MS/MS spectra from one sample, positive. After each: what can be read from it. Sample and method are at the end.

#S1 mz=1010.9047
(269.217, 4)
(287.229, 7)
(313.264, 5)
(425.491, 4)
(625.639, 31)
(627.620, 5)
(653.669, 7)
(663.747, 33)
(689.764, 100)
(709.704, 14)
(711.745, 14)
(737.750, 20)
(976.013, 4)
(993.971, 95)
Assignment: Tentative composition C65H120NO6+. A better scan would help confirm this. RT 4394 s.

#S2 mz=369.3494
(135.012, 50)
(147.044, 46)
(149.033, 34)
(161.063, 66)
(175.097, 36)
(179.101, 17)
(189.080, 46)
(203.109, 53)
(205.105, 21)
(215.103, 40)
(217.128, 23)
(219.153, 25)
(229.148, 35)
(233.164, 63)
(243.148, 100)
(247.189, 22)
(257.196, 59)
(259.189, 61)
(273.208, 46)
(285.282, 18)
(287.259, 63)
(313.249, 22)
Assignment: Composition C27H45+; not identified further. A better scan would help confirm this. Much of the strong signal is not assigned to this ion. RT 4398 s.

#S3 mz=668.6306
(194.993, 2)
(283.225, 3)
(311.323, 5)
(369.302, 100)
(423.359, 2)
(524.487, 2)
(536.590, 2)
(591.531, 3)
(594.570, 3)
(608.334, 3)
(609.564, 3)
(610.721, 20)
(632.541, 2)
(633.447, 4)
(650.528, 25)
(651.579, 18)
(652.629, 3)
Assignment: Tentative composition C45H82NO2+. A better scan would help confirm this. Confidence 0.83. RT 4398 s.
Peak formulas, by exact mass: 369.302 C25H39NO+•

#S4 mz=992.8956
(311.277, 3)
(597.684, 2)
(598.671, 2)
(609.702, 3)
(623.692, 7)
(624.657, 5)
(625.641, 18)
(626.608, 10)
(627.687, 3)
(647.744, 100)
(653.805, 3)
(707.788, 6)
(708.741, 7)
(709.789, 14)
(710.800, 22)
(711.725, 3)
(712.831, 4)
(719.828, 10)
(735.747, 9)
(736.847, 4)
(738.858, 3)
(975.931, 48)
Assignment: Tentative composition C65H118NO5+. A better scan would help confirm this. RT 4399 s.

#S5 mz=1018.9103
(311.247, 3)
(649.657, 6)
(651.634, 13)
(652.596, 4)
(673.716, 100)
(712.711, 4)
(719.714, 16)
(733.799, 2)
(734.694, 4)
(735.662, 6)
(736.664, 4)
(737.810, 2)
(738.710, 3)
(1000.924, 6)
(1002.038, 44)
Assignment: Tentative composition C67H120NO5+. A better scan would help confirm this. RT 4401 s.

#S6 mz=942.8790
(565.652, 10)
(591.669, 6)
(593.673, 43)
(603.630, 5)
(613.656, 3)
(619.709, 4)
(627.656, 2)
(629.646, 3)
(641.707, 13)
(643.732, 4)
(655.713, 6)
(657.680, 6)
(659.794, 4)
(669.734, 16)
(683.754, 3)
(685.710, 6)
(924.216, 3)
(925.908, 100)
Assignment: Tentative composition C61H116NO5+. A better scan would help confirm this. RT 4402 s.

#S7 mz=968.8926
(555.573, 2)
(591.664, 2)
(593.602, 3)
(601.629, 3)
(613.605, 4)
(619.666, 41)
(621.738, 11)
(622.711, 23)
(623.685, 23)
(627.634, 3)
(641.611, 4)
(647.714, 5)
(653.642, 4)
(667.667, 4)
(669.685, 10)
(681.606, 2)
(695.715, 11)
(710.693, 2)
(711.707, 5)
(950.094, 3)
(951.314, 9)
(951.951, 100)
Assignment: Tentative composition C63H118NO5+. A better scan would help confirm this. RT 4404 s.

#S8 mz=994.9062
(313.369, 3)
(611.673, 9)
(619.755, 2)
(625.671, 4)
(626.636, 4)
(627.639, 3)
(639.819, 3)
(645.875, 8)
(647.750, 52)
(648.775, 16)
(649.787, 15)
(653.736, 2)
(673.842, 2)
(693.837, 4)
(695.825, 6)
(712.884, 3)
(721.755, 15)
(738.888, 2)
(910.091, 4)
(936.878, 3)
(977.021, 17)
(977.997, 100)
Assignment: Tentative composition C65H120NO5+. This ion alone may not settle the call. RT 4406 s.

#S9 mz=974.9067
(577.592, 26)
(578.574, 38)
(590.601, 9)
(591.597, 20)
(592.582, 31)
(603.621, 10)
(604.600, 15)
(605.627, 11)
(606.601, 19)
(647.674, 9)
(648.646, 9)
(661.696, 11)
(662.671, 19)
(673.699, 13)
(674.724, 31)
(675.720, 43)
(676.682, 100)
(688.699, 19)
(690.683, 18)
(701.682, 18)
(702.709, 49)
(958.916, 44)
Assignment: Tentative composition C62H120NO6+. RT 4407 s.

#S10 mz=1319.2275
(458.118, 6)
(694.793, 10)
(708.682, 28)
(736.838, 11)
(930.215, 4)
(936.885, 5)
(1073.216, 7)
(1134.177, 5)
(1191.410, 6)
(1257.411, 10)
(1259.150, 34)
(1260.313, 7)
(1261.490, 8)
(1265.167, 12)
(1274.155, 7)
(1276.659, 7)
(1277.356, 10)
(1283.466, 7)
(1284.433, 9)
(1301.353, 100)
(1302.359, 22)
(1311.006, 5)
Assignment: Tentative composition C90H160NO4+. This ion alone may not settle the call. RT 4408 s.

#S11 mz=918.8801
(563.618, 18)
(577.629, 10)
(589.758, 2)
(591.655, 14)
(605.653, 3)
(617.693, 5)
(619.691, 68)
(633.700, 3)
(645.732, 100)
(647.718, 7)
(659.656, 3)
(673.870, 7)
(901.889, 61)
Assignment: Tentative composition C59H116NO5+. A better scan would help confirm this. RT 4409 s.

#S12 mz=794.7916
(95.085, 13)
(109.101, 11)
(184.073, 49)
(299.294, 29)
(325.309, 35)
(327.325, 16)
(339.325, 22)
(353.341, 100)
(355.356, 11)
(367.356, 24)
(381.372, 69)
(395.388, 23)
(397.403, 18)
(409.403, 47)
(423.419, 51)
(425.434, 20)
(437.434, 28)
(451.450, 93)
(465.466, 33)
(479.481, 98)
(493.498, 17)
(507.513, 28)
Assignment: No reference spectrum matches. No formula scored well. By mass alone: 109.101 C8H13+, 95.085 C7H11+. RT 4410 s.

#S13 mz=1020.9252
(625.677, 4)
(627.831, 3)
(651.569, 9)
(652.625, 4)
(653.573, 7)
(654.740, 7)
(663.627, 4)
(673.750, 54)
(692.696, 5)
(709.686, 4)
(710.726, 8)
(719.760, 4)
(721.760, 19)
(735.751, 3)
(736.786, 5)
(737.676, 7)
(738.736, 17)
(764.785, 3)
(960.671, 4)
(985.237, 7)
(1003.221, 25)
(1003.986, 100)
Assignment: Tentative composition C67H122NO5+. A better scan would help confirm this. RT 4413 s.

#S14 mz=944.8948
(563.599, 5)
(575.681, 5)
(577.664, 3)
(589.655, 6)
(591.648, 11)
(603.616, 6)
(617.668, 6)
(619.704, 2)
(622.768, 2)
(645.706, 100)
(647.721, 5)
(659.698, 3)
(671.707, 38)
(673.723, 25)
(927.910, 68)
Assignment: Tentative composition C61H118NO5+. A better scan would help confirm this. RT 4415 s.

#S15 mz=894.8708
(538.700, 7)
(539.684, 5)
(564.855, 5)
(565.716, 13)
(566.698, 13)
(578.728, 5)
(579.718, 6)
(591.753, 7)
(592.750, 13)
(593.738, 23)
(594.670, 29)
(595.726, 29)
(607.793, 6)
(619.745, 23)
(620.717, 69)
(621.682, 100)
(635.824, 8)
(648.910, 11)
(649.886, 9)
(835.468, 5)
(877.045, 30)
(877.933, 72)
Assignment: Tentative composition C57H114NO5+. What was isolated is the M+2 isotope of that ion. RT 4416 s.

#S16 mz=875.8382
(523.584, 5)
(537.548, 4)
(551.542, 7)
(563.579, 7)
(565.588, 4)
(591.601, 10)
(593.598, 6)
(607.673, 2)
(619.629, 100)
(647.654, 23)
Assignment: Tentative composition C57H111O5+. This ion alone may not settle the call. RT 4418 s.

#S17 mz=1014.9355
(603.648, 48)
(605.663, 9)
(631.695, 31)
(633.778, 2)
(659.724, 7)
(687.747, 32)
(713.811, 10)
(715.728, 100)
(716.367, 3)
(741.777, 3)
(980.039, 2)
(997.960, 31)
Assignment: Tentative composition C65H124NO6+. RT 4419 s.

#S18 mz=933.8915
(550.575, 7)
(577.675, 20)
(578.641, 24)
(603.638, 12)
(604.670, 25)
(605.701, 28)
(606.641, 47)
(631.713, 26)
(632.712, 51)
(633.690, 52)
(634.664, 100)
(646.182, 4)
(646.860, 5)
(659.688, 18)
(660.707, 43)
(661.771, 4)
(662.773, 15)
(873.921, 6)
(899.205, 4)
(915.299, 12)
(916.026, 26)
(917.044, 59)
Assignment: Tentative composition C59H117N2O5+. A better scan would help confirm this. RT 4422 s.

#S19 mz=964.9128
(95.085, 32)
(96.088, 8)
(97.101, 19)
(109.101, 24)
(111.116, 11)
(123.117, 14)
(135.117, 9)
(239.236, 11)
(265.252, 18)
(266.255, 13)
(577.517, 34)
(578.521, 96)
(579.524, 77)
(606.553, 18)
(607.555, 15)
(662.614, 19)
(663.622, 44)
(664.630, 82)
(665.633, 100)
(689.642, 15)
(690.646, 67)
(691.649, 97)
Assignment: Tentative composition C61H120NO6+. What was isolated is the M+2 isotope of that ion. RT 4427 s.

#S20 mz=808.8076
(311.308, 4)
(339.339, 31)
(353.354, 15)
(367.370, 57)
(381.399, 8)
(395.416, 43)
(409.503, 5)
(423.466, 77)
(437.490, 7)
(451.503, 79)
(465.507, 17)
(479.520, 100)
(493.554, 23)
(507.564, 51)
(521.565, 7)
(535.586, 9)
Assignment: Tentative composition C52H106NO4+. A better scan would help confirm this. Much of the strong signal is not assigned to this ion. RT 4428 s.

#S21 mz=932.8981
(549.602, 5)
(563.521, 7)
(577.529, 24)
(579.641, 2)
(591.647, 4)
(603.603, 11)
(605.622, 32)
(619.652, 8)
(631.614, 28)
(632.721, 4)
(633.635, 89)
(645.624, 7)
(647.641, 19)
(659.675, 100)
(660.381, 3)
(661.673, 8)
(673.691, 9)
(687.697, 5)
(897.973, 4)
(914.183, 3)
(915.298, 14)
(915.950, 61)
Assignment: Tentative composition C60H118NO5+. A better scan would help confirm this. RT 4429 s.

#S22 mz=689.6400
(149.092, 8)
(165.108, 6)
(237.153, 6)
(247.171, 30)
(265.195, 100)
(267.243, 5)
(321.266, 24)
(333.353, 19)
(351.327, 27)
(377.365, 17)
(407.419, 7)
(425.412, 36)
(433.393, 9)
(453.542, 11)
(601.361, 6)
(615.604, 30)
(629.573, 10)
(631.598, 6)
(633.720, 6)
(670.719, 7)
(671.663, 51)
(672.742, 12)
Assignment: Tentative composition C45H85O4+. A better scan would help confirm this. RT 4432 s.

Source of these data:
Sample origin: Homo sapiens
Acquired on: LTQ Orbitrap Velos
This injection: time: 7 hours; method: lipidomics, positive mode; treatment: MERS-CoV expressing RFP infection; material: Calu-3 2B4 cells
Dataset: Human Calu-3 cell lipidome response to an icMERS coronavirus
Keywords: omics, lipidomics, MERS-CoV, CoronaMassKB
